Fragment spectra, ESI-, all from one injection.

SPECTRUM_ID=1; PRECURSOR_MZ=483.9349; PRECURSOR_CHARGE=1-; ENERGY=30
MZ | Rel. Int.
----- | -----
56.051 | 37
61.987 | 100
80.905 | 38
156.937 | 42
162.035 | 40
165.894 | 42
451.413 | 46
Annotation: Likely inorganic or metal-containing ion. Estimated probability 0.65. Retention 3.8 min.

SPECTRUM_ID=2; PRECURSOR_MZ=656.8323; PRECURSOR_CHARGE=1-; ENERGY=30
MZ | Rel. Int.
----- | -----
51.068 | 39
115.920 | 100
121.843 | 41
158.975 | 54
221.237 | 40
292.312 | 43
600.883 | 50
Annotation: Likely inorganic or metal-containing ion. Estimated probability 0.65. Retention 3.8 min.

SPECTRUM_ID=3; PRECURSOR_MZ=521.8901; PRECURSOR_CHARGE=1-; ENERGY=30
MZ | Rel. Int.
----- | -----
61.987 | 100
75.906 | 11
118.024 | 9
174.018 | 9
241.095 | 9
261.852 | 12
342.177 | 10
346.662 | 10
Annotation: Likely inorganic or metal-containing ion. Estimated probability 0.65. Retention 3.9 min.

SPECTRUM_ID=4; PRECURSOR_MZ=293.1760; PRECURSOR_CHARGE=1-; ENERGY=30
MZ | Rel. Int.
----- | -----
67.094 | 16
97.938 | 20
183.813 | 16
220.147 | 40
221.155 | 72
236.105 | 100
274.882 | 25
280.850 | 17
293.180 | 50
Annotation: Tentatively CC(C)(C)C1=CC(O)(CCC(=O)O)C=C(C(C)(C)C)C1=O or a related isomer (C17H26O4, [M-H]-). Estimated probability 0.50. Retention 3.9 min.
Annotated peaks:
  236.105: C13H16O4-•
  221.155: C14H21O2-
  220.147: C14H20O2-•
Chance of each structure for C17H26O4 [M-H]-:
  CC(C)(C)C1=CC(O)(CCC(=O)O)C=C(C(C)(C)C)C1=O, p=0.33
  2-(3,5-ditert-butyl-4-hydroxyphenoxy)propanoic acid, CC(Oc1cc(C(C)(C)C)c(O)c(C(C)(C)C)c1)C(=O)O, p=0.10
  other, p=0.57

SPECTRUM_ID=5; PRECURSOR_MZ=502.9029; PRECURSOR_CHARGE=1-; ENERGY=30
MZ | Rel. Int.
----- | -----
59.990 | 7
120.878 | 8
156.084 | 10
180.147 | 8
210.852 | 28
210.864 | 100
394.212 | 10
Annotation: Likely inorganic or metal-containing ion. Estimated probability 0.65. Retention 3.9 min.

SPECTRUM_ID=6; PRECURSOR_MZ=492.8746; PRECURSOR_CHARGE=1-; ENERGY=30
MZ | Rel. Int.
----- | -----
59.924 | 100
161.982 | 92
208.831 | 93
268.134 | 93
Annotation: Likely inorganic or metal-containing ion. Estimated probability 0.65. Retention 3.9 min.

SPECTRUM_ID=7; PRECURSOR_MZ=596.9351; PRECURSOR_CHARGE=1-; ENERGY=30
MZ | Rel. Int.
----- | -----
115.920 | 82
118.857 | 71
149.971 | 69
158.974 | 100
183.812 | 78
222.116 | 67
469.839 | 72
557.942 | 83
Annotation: Likely inorganic or metal-containing ion. Estimated probability 0.65. Retention 3.9 min.

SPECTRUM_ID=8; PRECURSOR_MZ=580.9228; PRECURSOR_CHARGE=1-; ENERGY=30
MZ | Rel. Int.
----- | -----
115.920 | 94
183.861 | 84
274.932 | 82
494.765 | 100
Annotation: Likely inorganic or metal-containing ion. Estimated probability 0.65. Retention 3.9 min.

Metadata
MS platform: Thermo Q Exactive HF-X Orbitrap
Sample metadata: method: reversed phase C30, polarity switching; run type: pooled QC; material: Blood (plasma); sec fraction: QC Pool; sample source: Plasma VLDL Fraction; chromatography: Reversed phase; Thermo Accucore C30 (150 x 2.1 mm, 2.6 µm)
Dataset: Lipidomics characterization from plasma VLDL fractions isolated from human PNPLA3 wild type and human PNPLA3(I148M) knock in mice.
